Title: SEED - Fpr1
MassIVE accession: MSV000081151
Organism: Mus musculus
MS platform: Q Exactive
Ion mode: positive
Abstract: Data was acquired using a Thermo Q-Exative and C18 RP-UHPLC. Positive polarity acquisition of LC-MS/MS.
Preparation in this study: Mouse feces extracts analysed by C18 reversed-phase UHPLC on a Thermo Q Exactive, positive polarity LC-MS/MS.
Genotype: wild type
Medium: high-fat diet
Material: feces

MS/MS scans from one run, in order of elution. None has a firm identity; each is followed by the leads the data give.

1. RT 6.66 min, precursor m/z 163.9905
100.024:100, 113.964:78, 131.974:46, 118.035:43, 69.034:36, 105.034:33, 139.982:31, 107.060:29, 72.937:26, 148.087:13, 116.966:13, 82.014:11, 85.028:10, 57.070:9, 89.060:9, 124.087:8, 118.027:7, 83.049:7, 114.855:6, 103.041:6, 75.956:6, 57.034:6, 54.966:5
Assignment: Reads as iron adduct ion (FeC5H6N3+).

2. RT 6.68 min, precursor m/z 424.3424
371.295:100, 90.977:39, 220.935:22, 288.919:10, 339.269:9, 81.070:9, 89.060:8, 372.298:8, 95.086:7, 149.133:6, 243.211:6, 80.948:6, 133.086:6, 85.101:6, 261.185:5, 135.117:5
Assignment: Likely Methyl Deoxycholate, COC(=O)CCC(C)C1CCC2C3CCC4CC(O)CCC4(C)C3CC(O)C12C or a close isomer (C25H42O4, [M+NH4]+).
Candidates for C25H42O4 [M+NH4]+, with the chance of each: 0.32 Methyl Deoxycholate, COC(=O)CCC(C)C1CCC2C3CCC4CC(O)CCC4(C)C3CC(O)C12C; 0.08 COC(=O)CCC(C)C1CCC2C3C(O)CC4CC(O)CCC4(C)C3CCC12C; 0.05 COC(=O)CCC(C)C1CCC2C3CC(O)C4CC(O)CCC4(C)C3CCC12C; 0.04 COC(=O)CCC(C)C1CCC2C3CCC4CC(O)CCC4(C)C3C(O)CC12C; 0.51 none of these

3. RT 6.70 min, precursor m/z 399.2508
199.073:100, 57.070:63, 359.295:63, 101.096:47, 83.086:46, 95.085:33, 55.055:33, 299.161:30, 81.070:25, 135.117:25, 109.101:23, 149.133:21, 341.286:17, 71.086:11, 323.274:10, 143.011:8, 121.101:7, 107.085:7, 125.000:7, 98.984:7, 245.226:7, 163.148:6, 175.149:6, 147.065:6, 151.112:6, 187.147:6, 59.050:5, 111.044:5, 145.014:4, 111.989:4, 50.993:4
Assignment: Tentatively Tri(butoxyethyl)phosphate, CCCCOCCOP(=O)(OCCOCCCC)OCCOCCCC (C18H39O7P, [M+H]+).
Candidates for C18H39O7P [M+H]+, with the chance of each: 0.66 Tri(butoxyethyl)phosphate, CCCCOCCOP(=O)(OCCOCCCC)OCCOCCCC; 0.03 tris[2-(2-methylpropoxy)ethyl] phosphate, CC(C)COCCOP(=O)(OCCOCC(C)C)OCCOCC(C)C; 0.03 tris(2-butan-2-yloxyethyl) phosphate, CCC(C)OCCOP(=O)(OCCOC(C)CC)OCCOC(C)CC; 0.28 none of these

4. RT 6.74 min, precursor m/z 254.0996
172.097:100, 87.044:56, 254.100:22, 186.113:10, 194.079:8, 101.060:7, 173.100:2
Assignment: Tentatively 2-[acetyl(2-acetyloxyethyl)amino]ethyl acetate, CC(=O)OCCN(CCOC(C)=O)C(C)=O (C10H17NO5, [M+Na]+). Likely class: Carboxylic acids and derivatives.
Candidates for C10H17NO5 [M+Na]+, with the chance of each: 0.65 2-[acetyl(2-acetyloxyethyl)amino]ethyl acetate, CC(=O)OCCN(CCOC(C)=O)C(C)=O; 0.35 none of these

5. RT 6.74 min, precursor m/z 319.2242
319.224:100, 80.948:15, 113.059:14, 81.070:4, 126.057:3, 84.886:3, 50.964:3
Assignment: Ion formula probably C18H32NaO3+. This scan alone may not settle the call.

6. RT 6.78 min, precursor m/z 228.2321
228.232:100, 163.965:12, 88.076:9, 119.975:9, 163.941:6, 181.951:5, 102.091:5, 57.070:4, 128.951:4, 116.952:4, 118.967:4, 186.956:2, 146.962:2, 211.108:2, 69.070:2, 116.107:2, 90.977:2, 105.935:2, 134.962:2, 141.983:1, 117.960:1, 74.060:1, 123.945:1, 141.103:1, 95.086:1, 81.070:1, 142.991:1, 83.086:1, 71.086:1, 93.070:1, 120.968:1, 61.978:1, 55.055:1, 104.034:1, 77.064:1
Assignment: Ion formula C14H30NO+; adduct and structure open.

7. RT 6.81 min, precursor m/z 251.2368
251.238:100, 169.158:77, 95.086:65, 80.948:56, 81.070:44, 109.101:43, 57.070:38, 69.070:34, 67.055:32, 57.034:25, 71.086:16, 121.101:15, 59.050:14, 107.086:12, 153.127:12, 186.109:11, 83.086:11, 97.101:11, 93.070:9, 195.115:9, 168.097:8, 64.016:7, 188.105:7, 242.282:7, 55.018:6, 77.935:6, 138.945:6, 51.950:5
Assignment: Ion C17H31O+, likely [M+H]+ of C17H30O; structure open. Likely class: Organooxygen compounds.
Candidates for C17H30O [M+H]+, with the chance of each: 0.11 CCCCCCCCC(=O)C=CC1CCCCC1 (in silico); 0.89 none of these

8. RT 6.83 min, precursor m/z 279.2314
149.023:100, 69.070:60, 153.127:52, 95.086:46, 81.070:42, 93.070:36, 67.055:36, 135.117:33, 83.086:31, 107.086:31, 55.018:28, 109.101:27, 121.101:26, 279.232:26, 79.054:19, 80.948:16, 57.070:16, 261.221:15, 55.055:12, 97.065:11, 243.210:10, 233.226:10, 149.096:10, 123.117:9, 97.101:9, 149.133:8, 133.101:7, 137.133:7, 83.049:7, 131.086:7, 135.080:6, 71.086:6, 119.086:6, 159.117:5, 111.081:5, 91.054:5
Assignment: Neutral losses: H2O to 261.221, 2 H2O to 243.210. Ion formula C18H31O2+; adduct and structure open.
